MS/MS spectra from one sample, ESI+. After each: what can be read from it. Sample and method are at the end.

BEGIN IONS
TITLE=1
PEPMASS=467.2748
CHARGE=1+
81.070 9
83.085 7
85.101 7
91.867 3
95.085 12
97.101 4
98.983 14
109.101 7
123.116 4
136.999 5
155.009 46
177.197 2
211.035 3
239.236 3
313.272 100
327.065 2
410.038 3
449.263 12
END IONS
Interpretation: Tentative composition C22H44O8P+. Confidence 0.68. Retention 5.5 min.
Fragment ions: 81.070 C6H9+; 83.085 C6H11+; 85.101 C6H13+; 95.085 C7H11+; 97.101 C7H13+; 98.983 H4O4P+; 109.101 C8H13+; 136.999 C3H6O4P+; 155.009 C3H8O5P+; 313.272 C19H37O3+; 449.263 C22H42O7P+ loss of H2O

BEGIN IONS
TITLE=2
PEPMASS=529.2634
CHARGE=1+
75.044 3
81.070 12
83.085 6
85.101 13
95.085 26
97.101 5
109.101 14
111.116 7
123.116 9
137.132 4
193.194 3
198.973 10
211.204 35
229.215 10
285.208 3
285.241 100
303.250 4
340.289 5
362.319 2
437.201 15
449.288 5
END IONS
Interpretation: Probably SQMG 14:0, C23H44O11S, as [M+H]+. Confidence 0.82. Retention 5.6 min.
Fragment ions: 81.070 C6H9+; 83.085 C6H11+; 85.101 C6H13+; 95.085 C7H11+; 97.101 C7H13+; 109.101 C8H13+; 111.116 C8H15+; 123.116 C9H15+; 137.132 C10H17+; 211.204 C14H27O+; 229.215 C14H29O2+; 285.241 C17H33O3+; 437.201 C19H33O11+ loss of C4H12S

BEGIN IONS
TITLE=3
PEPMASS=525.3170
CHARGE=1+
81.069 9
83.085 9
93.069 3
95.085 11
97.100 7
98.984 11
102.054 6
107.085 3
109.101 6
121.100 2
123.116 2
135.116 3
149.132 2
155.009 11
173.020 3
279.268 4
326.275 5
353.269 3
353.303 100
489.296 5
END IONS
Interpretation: A weak lead: LPG 19:1, C25H49O9P, [M+H]+. Confidence 0.53. Retention 5.5 min.
Fragment ions: 81.069 C6H9+; 83.085 C6H11+; 95.085 C7H11+; 97.100 C7H13+; 98.984 H4O4P+; 109.101 C8H13+; 155.009 C3H8O5P+; 353.303 C22H41O3+; 489.296 C25H46O7P+ loss of 2 H2O

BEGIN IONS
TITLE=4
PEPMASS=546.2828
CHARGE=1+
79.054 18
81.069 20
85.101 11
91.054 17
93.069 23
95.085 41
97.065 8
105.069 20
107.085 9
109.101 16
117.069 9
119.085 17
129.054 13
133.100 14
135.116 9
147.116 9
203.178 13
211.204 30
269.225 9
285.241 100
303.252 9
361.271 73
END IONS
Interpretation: Tentative composition C26H45NO9P+. This scan alone may not settle the call. Confidence 0.86. Retention 5.3 min.
Fragment ions: 79.054 C6H7+; 81.069 C6H9+; 85.101 C6H13+; 91.054 C7H7+; 93.069 C7H9+; 95.085 C7H11+; 97.065 C6H9O+; 105.069 C8H9+; 107.085 C8H11+; 109.101 C8H13+; 117.069 C9H9+; 119.085 C9H11+; 129.054 C6H9O3+; 133.100 C10H13+; 135.116 C10H15+; 147.116 C11H15+; 203.178 C15H23+; 211.204 C14H27O+; 269.225 C20H29+; 285.241 C17H33O3+; 303.252 C17H35O4+; 361.271 C23H37O3+

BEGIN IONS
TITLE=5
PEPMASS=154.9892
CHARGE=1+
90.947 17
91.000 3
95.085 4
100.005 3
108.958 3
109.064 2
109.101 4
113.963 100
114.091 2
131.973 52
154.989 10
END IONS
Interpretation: Likely iron adduct ion: FeC4H7N2O+. Confidence 0.92. Retention 5.6 min.

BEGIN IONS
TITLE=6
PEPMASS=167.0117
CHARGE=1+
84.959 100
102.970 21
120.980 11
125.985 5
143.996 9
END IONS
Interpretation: Likely inorganic or metal-containing ion. Confidence 0.80. Retention 5.4 min.

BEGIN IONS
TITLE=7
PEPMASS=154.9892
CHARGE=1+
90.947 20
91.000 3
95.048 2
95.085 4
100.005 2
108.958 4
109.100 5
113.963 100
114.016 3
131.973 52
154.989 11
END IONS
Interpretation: Likely iron adduct ion: FeC4H7N2O+. Confidence 0.92. Retention 5.5 min.

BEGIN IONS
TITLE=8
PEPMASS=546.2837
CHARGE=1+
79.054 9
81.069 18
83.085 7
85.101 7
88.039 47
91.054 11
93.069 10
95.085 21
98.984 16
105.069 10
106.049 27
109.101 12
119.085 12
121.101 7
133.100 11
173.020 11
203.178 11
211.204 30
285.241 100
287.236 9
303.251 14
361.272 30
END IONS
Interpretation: Ranked ion formulas (unconfirmed): C33H40NO6+ (score 0.11, explains 91%); C24H45NNaO11+ (score 0.10, explains 100%). Retention 5.4 min.

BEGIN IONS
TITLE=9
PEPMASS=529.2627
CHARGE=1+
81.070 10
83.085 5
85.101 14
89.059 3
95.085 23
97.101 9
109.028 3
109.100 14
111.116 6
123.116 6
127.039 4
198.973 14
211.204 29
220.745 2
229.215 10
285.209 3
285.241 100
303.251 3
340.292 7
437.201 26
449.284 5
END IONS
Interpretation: Probably SQMG 14:0, C23H44O11S, as [M+H]+. Confidence 0.81. Retention 5.5 min.
Fragment ions: 81.070 C6H9+; 83.085 C6H11+; 85.101 C6H13+; 95.085 C7H11+; 97.101 C7H13+; 109.100 C8H13+; 111.116 C8H15+; 123.116 C9H15+; 211.204 C14H27O+; 229.215 C14H29O2+; 285.241 C17H33O3+; 437.201 C19H33O11+ loss of C4H12S

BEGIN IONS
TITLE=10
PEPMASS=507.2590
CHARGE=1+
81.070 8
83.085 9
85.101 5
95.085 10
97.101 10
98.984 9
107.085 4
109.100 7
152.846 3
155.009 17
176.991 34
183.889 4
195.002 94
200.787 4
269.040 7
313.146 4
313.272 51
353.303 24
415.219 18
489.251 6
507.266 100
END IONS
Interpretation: Unassigned. Retention 5.4 min.

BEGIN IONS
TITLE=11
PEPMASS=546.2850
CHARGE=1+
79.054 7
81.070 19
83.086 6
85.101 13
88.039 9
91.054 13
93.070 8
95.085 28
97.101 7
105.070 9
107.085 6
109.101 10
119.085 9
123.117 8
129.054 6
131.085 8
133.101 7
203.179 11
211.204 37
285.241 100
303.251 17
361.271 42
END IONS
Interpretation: Ranked ion formulas (unconfirmed): C26H44NO11+ (score 0.19, explains 100%); C30H44NO6S+ (score 0.08, explains 100%). Retention 5.4 min.

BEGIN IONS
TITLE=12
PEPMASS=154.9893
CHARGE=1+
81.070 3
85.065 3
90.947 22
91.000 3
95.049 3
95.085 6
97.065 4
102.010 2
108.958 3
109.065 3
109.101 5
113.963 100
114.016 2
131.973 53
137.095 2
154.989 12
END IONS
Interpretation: Likely iron adduct ion: FeC4H7N2O+. Confidence 0.92. Retention 5.2 min.

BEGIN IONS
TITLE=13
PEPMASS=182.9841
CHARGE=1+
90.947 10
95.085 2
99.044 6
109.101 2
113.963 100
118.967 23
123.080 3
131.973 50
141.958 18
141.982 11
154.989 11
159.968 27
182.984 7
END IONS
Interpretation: Likely inorganic or metal-containing ion. This scan alone may not settle the call. Confidence 0.76. Retention 5.5 min.

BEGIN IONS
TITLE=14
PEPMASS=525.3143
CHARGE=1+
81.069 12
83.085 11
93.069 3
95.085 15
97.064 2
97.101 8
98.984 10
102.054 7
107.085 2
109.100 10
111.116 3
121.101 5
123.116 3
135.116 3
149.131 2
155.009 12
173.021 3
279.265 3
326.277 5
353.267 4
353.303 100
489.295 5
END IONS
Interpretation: A weak lead: LPG 19:1, C25H49O9P, [M+H]+. Confidence 0.53. Retention 5.5 min.
Fragment ions: 81.069 C6H9+; 83.085 C6H11+; 95.085 C7H11+; 97.101 C7H13+; 98.984 H4O4P+; 109.100 C8H13+; 121.101 C9H13+; 155.009 C3H8O5P+; 353.303 C22H41O3+; 489.295 C25H46O7P+ loss of 2 H2O

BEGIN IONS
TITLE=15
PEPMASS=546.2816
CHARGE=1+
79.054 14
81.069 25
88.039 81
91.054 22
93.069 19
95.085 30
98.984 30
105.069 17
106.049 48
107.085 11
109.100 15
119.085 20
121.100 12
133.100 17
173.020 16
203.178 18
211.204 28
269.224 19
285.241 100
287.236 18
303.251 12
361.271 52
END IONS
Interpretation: Probably LPS 20:4, C26H44NO9P, as [M+H]+. This scan alone may not settle the call. Confidence 0.74. Retention 5.5 min.
Fragment ions: 79.054 C6H7+; 81.069 C6H9+; 88.039 C3H6NO2+; 91.054 C7H7+; 93.069 C7H9+; 95.085 C7H11+; 98.984 H4O4P+; 105.069 C8H9+; 106.049 C3H8NO3+; 107.085 C8H11+; 109.100 C8H13+; 119.085 C9H11+; 121.100 C9H13+; 133.100 C10H13+; 173.020 C3H10O6P+; 203.178 C15H23+; 211.204 C14H27O+; 269.224 C20H29+; 285.241 C17H33O3+; 287.236 C20H31O+; 303.251 C17H35O4+; 361.271 C23H37O3+

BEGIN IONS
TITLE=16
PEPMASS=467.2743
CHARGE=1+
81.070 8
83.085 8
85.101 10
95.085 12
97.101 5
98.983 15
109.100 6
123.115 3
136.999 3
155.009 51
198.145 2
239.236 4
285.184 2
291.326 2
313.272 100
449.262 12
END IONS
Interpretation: Tentative composition C22H44O8P+. Confidence 0.68. Retention 5.3 min.
Fragment ions: 81.070 C6H9+; 83.085 C6H11+; 85.101 C6H13+; 95.085 C7H11+; 97.101 C7H13+; 98.983 H4O4P+; 109.100 C8H13+; 155.009 C3H8O5P+; 313.272 C19H37O3+; 449.262 C22H42O7P+ loss of H2O

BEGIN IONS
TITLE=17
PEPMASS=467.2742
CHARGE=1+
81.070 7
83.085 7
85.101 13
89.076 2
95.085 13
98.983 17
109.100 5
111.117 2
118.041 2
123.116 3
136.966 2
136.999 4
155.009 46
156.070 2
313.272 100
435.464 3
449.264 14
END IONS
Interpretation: Tentative composition C22H44O8P+. Confidence 0.68. Retention 5.3 min.
Fragment ions: 81.070 C6H9+; 83.085 C6H11+; 85.101 C6H13+; 95.085 C7H11+; 98.983 H4O4P+; 109.100 C8H13+; 155.009 C3H8O5P+; 313.272 C19H37O3+; 449.264 C22H42O7P+ loss of H2O

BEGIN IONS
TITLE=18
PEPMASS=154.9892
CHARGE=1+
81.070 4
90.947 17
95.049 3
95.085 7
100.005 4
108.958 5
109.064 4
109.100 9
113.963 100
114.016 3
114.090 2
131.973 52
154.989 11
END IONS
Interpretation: Likely iron adduct ion: FeC4H7N2O+. Confidence 0.92. Retention 5.3 min.

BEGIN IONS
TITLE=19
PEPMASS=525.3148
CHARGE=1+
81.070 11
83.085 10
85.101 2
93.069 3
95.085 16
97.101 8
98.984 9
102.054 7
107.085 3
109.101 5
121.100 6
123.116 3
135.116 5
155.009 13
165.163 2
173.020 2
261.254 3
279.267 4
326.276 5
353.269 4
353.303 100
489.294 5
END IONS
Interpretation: A weak lead: LPG 19:1, C25H49O9P, [M+H]+. Confidence 0.53. Retention 5.4 min.
Fragment ions: 81.070 C6H9+; 83.085 C6H11+; 95.085 C7H11+; 97.101 C7H13+; 98.984 H4O4P+; 109.101 C8H13+; 121.100 C9H13+; 135.116 C10H15+; 155.009 C3H8O5P+; 279.267 C19H35O+; 353.303 C22H41O3+; 489.294 C25H46O7P+ loss of 2 H2O

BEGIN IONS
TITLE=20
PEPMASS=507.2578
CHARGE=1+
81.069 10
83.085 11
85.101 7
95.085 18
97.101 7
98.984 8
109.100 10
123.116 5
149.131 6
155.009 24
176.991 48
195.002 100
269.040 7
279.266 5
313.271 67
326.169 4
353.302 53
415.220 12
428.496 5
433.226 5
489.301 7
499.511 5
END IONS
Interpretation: Not annotated. Retention 5.4 min.

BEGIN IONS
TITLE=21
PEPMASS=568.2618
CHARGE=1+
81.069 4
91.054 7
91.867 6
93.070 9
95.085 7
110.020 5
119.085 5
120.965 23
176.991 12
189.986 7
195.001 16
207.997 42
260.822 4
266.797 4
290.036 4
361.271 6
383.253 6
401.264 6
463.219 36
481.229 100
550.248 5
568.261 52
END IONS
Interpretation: Probably LPS 20:4, C26H44NO9P, as [M+Na]+. Confidence 0.79. Retention 5.5 min.
Fragment ions: 91.054 C7H7+; 93.070 C7H9+; 95.085 C7H11+; 110.020 C3H5NNaO2+; 119.085 C9H11+; 176.991 C3H7NaO5P+; 189.986 C3H6NNaO5P+; 195.001 C3H9NaO6P+; 207.997 C3H8NNaO6P+; 550.248 C26H42NNaO8P+ loss of H2O; 568.261 C26H44NNaO9P+ precursor

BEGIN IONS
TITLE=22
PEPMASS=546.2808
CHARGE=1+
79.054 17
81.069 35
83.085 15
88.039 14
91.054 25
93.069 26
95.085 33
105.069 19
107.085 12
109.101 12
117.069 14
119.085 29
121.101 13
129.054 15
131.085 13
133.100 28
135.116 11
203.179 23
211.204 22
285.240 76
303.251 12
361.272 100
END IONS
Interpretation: Probably LPS 20:4, C26H44NO9P, as [M+H]+. This scan alone may not settle the call. Confidence 0.85. Retention 5.2 min.
Fragment ions: 79.054 C6H7+; 81.069 C6H9+; 83.085 C6H11+; 88.039 C3H6NO2+; 91.054 C7H7+; 93.069 C7H9+; 95.085 C7H11+; 105.069 C8H9+; 107.085 C8H11+; 109.101 C8H13+; 117.069 C9H9+; 119.085 C9H11+; 121.101 C9H13+; 129.054 C6H9O3+; 131.085 C10H11+; 133.100 C10H13+; 135.116 C10H15+; 203.179 C15H23+; 211.204 C14H27O+; 285.240 C17H33O3+; 303.251 C17H35O4+; 361.272 C23H37O3+

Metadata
Mass spectrometer: Q Exactive
Run type: blank
Study: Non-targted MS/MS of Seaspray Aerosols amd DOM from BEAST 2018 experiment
